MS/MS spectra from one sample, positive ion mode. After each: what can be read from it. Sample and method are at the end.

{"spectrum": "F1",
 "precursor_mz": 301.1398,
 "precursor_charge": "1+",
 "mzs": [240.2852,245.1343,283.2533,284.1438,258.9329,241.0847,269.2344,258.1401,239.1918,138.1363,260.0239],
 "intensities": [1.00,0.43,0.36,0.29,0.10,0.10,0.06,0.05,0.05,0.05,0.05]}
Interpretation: Best ion formula, uncertain: C16H22NaO4+. This scan alone may not settle the call. Eluted at 9.7 min.

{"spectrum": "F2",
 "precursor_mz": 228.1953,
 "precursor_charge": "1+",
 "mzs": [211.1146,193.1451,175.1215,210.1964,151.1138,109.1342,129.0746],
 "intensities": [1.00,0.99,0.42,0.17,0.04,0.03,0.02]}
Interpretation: Best ion formula, uncertain: C13H26NO2+. This scan alone may not settle the call. Much of the strong signal is not assigned to this ion. Eluted at 9.8 min.

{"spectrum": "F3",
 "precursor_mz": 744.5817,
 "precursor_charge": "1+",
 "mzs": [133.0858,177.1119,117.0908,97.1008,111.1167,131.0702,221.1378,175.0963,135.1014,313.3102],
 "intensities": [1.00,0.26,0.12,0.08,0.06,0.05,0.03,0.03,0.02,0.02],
 "ion": ["C6H13O3+","C8H17O4+","C6H13O2+","C7H13+","C8H15+","C6H11O3+","","","",""]}
Interpretation: [M+NH4]+ of C38H78O12; a weak lead is CCCCCCCCCCCCCCCCOCCOCCOCCOCCOCCOCCOCCOCCOCCOCCOCCO or something close to it. Likely class: Organooxygen compounds. Eluted at 9.8 min.
Possible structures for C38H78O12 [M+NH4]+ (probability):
  CCCCCCCCCCCCCCCCOCCOCCOCCOCCOCCOCCOCCOCCOCCOCCOCCO (0.62)
  not listed (0.38)

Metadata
Source: Homo sapiens
Mass spectrometer: LTQ Velos ETD
Preparation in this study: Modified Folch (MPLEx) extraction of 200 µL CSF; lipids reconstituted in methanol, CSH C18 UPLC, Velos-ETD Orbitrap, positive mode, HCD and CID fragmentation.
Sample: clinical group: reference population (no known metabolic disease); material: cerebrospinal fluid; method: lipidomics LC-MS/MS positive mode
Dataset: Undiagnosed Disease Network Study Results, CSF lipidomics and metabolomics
